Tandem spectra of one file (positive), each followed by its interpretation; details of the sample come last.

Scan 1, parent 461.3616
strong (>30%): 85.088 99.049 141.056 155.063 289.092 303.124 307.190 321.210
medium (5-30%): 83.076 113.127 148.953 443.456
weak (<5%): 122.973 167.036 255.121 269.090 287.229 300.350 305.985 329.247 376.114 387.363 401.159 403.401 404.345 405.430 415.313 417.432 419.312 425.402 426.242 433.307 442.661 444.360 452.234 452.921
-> Composition C29H49O4+; not identified further. A better scan would help confirm this. Much of the strong signal is not assigned to this ion. Retention 1218 s.

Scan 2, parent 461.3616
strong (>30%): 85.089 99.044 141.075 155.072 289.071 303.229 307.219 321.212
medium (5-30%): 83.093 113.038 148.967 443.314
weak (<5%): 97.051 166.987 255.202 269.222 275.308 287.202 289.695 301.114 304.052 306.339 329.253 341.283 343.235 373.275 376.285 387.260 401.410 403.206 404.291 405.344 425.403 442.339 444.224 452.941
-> Best ion formula, uncertain: C29H49O4+. A better scan would help confirm this. Much of the strong signal is not assigned to this ion. Retention 1234 s.

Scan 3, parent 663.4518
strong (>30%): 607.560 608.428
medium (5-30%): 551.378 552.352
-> Composition C42H64O4P+; not identified further. A better scan would help confirm this. Retention 1245 s.

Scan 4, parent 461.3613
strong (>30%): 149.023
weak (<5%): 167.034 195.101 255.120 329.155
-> C29H49O4+; most likely C29H48O4 as [M+H]+. No structure assigned. Retention 1224 s.
Possible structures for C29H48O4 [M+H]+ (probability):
  1-O-decyl 2-O-undecyl benzene-1,2-dicarboxylate, CCCCCCCCCCCOC(=O)c1ccccc1C(=O)OCCCCCCCCCC, p=0.23
  2-henicosoxycarbonylbenzoic acid, CCCCCCCCCCCCCCCCCCCCCOC(=O)c1ccccc1C(=O)O, p=0.11
  something else, p=0.66
Annotated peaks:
  149.023 C8H5O3+

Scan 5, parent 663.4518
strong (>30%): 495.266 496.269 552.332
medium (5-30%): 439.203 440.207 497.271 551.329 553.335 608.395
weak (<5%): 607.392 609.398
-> [M+H]+ of C42H63O4P, probably Tris(2,4-di-tert-butylphenyl)phosphate, CC(C)(C)c1ccc(OP(=O)(Oc2ccc(C(C)(C)C)cc2C(C)(C)C)Oc2ccc(C(C)(C)C)cc2C(C)(C)C)c(C(C)(C)C)c1. Retention 1244 s.
Possible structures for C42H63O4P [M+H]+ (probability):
  Tris(2,4-di-tert-butylphenyl)phosphate, CC(C)(C)c1ccc(OP(=O)(Oc2ccc(C(C)(C)C)cc2C(C)(C)C)Oc2ccc(C(C)(C)C)cc2C(C)(C)C)c(C(C)(C)C)c1, p=0.81
  something else, p=0.19
Annotated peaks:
  608.395 C38H57O4P+•
  552.332 C34H49O4P+•
  551.329 C34H48O4P+ (C8H16 lost)
  495.266 C30H40O4P+ (C12H24 lost)
  439.203 C26H32O4P+

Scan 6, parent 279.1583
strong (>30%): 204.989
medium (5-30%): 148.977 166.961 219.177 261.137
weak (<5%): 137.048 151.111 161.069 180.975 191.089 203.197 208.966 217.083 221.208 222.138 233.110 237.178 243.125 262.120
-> Composition C16H23O4+; not identified further. A better scan would help confirm this. Much of the strong signal is not assigned to this ion. Retention 1247 s.

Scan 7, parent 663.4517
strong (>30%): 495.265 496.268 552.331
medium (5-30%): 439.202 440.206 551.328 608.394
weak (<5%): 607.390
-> [M+H]+ of C42H63O4P, probably Tris(2,4-di-tert-butylphenyl)phosphate, CC(C)(C)c1ccc(OP(=O)(Oc2ccc(C(C)(C)C)cc2C(C)(C)C)Oc2ccc(C(C)(C)C)cc2C(C)(C)C)c(C(C)(C)C)c1. Retention 1253 s.

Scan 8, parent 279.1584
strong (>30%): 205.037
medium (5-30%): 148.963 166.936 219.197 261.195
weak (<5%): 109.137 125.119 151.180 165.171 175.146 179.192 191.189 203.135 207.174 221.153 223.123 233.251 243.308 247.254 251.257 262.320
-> Composition C16H23O4+; not identified further. A better scan would help confirm this. Much of the strong signal is not assigned to this ion. Retention 1196 s.

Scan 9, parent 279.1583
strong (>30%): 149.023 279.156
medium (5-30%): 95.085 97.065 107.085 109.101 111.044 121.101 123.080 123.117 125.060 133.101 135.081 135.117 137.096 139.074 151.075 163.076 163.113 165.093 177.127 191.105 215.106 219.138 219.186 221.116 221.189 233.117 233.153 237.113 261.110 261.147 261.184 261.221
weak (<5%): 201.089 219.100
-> C16H23O4+; most likely C16H22O4 as [M+H]+. No structure assigned. Retention 1246 s.
Possible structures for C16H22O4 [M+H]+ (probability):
  Dibutyl phthalate, CCCCOC(=O)c1ccccc1C(=O)OCCCC, p=0.29
  Octyl hydrogen phthalate, CCCCCCCCOC(=O)c1ccccc1C(=O)O, p=0.05
  Diisobutyl phthalate, CC(C)COC(=O)c1ccccc1C(=O)OCC(C)C, p=0.03
  something else, p=0.63
Annotated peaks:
  279.156 C16H23O4+ precursor
  261.147 C16H21O3+ (H2O lost)
  237.113 C13H17O4+ (C3H6 lost)
  233.153 C15H21O2+ (CH2O2 lost)
  233.117 C14H17O3+ (C2H6O lost)
  221.116 C13H17O3+ (C3H6O lost)
  219.138 C14H19O2+ (C2H4O2 lost)
  219.100 C13H15O3+ (C3H8O lost)
  215.106 C14H15O2+ (C2H8O2 lost)
  177.127 C12H17O+ (C4H6O3 lost)
  163.076 C10H11O2+ (C6H12O2 lost)
  151.075 C9H11O2+ (C7H12O2 lost)
  149.023 C8H5O3+ (C8H18O lost)
  139.074 C8H11O2+ (C8H12O2 lost)
  137.096 C9H13O+ (C7H10O3 lost)
  135.117 C10H15+ (C6H8O4 lost)
  135.081 C9H11O+ (C7H12O3 lost)
  133.101 C10H13+ (C6H10O4 lost)
  125.060 C7H9O2+ (C9H14O2 lost)
  123.117 C9H15+ (C7H8O4 lost)
  123.080 C8H11O+ (C8H12O3 lost)
  121.101 C9H13+ (C7H10O4 lost)
  111.044 C6H7O2+ (C10H16O2 lost)
  109.101 C8H13+ (C8H10O4 lost)
  107.085 C8H11+ (C8H12O4 lost)
  97.065 C6H9O+ (C10H14O3 lost)
  95.085 C7H11+ (C9H12O4 lost)

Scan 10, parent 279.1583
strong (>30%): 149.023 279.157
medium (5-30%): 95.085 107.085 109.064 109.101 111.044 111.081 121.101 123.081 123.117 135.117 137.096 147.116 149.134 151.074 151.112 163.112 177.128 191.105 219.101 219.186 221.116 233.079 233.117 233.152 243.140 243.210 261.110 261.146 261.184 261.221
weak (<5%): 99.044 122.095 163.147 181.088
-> C16H23O4+; most likely C16H22O4 as [M+H]+. No structure assigned. Retention 1235 s.
Possible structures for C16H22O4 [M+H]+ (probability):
  Dibutyl phthalate, CCCCOC(=O)c1ccccc1C(=O)OCCCC, p=0.16
  Octyl hydrogen phthalate, CCCCCCCCOC(=O)c1ccccc1C(=O)O, p=0.06
  bis(prop-1-ynyl) decanedioate, CC#COC(=O)CCCCCCCCC(=O)OC#CC, p=0.03
  something else, p=0.75
Annotated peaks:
  279.157 C16H23O4+ precursor
  233.117 C14H17O3+ (C2H6O lost)
  221.116 C13H17O3+ (C3H6O lost)
  219.101 C13H15O3+ (C3H8O lost)
  191.105 C12H15O2+ (C4H8O2 lost)
  177.128 C12H17O+ (C4H6O3 lost)
  163.112 C11H15O+ (C5H8O3 lost)
  151.112 C10H15O+ (C6H8O3 lost)
  151.074 C9H11O2+ (C7H12O2 lost)
  149.023 C8H5O3+ (C8H18O lost)
  147.116 C11H15+ (C5H8O4 lost)
  137.096 C9H13O+ (C7H10O3 lost)
  135.117 C10H15+ (C6H8O4 lost)
  123.117 C9H15+ (C7H8O4 lost)
  123.081 C8H11O+ (C8H12O3 lost)
  121.101 C9H13+ (C7H10O4 lost)
  111.081 C7H11O+ (C9H12O3 lost)
  111.044 C6H7O2+ (C10H16O2 lost)
  109.101 C8H13+ (C8H10O4 lost)
  109.064 C7H9O+ (C9H14O3 lost)
  107.085 C8H11+ (C8H12O4 lost)
  99.044 C5H7O2+ (C11H16O2 lost)
  95.085 C7H11+ (C9H12O4 lost)

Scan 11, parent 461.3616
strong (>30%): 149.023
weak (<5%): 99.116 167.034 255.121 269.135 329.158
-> C29H49O4+; most likely C29H48O4 as [M+H]+. No structure assigned. Retention 1217 s.
Possible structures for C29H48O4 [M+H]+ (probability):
  1-O-decyl 2-O-undecyl benzene-1,2-dicarboxylate, CCCCCCCCCCCOC(=O)c1ccccc1C(=O)OCCCCCCCCCC, p=0.23
  2-henicosoxycarbonylbenzoic acid, CCCCCCCCCCCCCCCCCCCCCOC(=O)c1ccccc1C(=O)O, p=0.11
  something else, p=0.66
Annotated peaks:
  149.023 C8H5O3+

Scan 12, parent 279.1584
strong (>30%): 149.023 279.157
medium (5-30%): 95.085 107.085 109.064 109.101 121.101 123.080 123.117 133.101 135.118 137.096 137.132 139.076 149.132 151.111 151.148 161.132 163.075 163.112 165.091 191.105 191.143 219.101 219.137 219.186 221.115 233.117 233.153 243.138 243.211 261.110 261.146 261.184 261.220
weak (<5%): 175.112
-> C16H23O4+; most likely C16H22O4 as [M+H]+. No structure assigned. Retention 1206 s.
Possible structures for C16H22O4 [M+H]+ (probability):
  Dibutyl phthalate, CCCCOC(=O)c1ccccc1C(=O)OCCCC, p=0.16
  Diisobutyl phthalate, CC(C)COC(=O)c1ccccc1C(=O)OCC(C)C, p=0.05
  Octyl hydrogen phthalate, CCCCCCCCOC(=O)c1ccccc1C(=O)O, p=0.03
  something else, p=0.76
Annotated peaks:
  279.157 C16H23O4+ precursor
  243.138 C16H19O2+ (2 H2O lost)
  233.153 C15H21O2+ (CH2O2 lost)
  233.117 C14H17O3+ (C2H6O lost)
  219.137 C14H19O2+ (C2H4O2 lost)
  219.101 C13H15O3+ (C3H8O lost)
  191.143 C13H19O+ (C3H4O3 lost)
  175.112 C12H15O+ (C4H8O3 lost)
  165.091 C10H13O2+ (C6H10O2 lost)
  163.112 C11H15O+ (C5H8O3 lost)
  163.075 C10H11O2+ (C6H12O2 lost)
  161.132 C12H17+ (C4H6O4 lost)
  151.148 C11H19+ (C5H4O4 lost)
  151.111 C10H15O+ (C6H8O3 lost)
  149.132 C11H17+ (C5H6O4 lost)
  149.023 C8H5O3+ (C8H18O lost)
  139.076 C8H11O2+ (C8H12O2 lost)
  137.132 C10H17+ (C6H6O4 lost)
  137.096 C9H13O+ (C7H10O3 lost)
  135.118 C10H15+ (C6H8O4 lost)
  133.101 C10H13+ (C6H10O4 lost)
  123.117 C9H15+ (C7H8O4 lost)
  123.080 C8H11O+ (C8H12O3 lost)
  121.101 C9H13+ (C7H10O4 lost)
  109.101 C8H13+ (C8H10O4 lost)
  109.064 C7H9O+ (C9H14O3 lost)
  107.085 C8H11+ (C8H12O4 lost)
  95.085 C7H11+ (C9H12O4 lost)

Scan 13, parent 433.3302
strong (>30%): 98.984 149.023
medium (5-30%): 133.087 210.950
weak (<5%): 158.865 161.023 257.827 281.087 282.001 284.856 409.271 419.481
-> Best ion formula, uncertain: C27H45O4+. Retention 1200 s.
Possible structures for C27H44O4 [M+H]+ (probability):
  2-O-decyl 1-O-nonyl benzene-1,2-dicarboxylate, CCCCCCCCCCOC(=O)c1ccccc1C(=O)OCCCCCCCCC, p=0.16
  something else, p=0.84
Annotated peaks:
  149.023 C8H5O3+

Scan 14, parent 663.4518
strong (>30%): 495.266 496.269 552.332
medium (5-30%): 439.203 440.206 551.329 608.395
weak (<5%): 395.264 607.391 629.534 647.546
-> [M+H]+ of C42H63O4P, probably Tris(2,4-di-tert-butylphenyl)phosphate, CC(C)(C)c1ccc(OP(=O)(Oc2ccc(C(C)(C)C)cc2C(C)(C)C)Oc2ccc(C(C)(C)C)cc2C(C)(C)C)c(C(C)(C)C)c1. Retention 1263 s.
Possible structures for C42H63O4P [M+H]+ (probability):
  Tris(2,4-di-tert-butylphenyl)phosphate, CC(C)(C)c1ccc(OP(=O)(Oc2ccc(C(C)(C)C)cc2C(C)(C)C)Oc2ccc(C(C)(C)C)cc2C(C)(C)C)c(C(C)(C)C)c1, p=0.82
  something else, p=0.18
Annotated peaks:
  608.395 C38H57O4P+•
  552.332 C34H49O4P+•
  551.329 C34H48O4P+ (C8H16 lost)
  495.266 C30H40O4P+ (C12H24 lost)
  439.203 C26H32O4P+

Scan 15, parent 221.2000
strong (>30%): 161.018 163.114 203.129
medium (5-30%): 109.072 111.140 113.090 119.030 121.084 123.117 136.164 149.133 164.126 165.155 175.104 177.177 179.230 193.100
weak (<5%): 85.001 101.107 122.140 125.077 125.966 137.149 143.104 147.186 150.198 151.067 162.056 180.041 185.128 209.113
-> Small ions: 123.117 C9H15+. Retention 1222 s.

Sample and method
Mass spectrometer: LTQ Velos ETD
Method: LC-MS/MS lipidomics, positive mode
Run type: blank
Data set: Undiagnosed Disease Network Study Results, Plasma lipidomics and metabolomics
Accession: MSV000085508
